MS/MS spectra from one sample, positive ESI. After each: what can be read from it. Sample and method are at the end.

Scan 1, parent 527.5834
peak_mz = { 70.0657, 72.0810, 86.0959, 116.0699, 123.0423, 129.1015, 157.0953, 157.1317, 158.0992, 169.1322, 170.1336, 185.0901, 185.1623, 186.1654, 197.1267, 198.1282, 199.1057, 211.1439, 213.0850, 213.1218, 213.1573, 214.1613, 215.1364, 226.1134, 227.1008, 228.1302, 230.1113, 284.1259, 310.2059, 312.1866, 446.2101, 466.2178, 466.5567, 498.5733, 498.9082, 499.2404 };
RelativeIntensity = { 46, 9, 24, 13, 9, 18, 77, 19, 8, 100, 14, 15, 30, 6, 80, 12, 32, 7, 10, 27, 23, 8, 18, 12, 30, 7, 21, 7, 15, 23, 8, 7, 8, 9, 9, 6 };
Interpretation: Low-mass fragments fit 116.0699 C5H10NO2+, 86.0959 C5H12N+, 72.0810 C4H10N+, 70.0657 C4H8N+. Commonly read as 86.0959 (leucine or isoleucine immonium), 70.0657 (proline immonium), though other structures fit. No formula scored well. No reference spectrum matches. RT = 3.4 min

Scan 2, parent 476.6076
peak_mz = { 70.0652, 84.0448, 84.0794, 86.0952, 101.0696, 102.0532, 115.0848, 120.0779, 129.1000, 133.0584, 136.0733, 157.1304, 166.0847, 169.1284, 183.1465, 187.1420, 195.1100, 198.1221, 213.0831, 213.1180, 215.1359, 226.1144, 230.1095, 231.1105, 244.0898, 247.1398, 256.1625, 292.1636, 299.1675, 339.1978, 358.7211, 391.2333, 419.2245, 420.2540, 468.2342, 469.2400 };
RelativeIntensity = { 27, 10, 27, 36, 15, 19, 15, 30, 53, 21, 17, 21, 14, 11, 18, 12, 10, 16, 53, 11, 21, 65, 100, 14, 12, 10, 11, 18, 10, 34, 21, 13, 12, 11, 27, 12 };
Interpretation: Low-mass fragments fit 84.0448 C4H6NO+, 70.0652 C4H8N+. Commonly read as 70.0652 (proline immonium), though other structures fit. No formula scored well. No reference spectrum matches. RT = 3.4 min

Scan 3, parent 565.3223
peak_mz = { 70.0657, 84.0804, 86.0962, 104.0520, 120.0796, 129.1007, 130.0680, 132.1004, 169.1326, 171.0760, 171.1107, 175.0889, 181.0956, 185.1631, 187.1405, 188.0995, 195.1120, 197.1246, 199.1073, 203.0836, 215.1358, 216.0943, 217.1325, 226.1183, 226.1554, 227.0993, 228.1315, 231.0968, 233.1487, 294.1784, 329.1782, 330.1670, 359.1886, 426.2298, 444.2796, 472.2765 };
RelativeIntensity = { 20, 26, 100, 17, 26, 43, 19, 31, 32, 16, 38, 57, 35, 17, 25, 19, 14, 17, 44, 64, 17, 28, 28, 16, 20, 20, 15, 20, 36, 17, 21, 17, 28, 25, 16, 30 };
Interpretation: Low-mass fragments fit 171.0760 C7H11N2O3+, 86.0962 C5H12N+, 84.0804 C5H10N+, 70.0657 C4H8N+. Commonly read as 86.0962 (leucine or isoleucine immonium), 84.0804 (lysine or pipecolate immonium), 70.0657 (proline immonium), though other structures fit. No formula scored well. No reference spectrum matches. RT = 3.5 min

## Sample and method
Organism or sample type: Mus musculus
Instrument: impact
Method: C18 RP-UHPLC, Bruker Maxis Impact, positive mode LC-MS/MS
Keywords: GNPS, Metabolomics, mus musculus
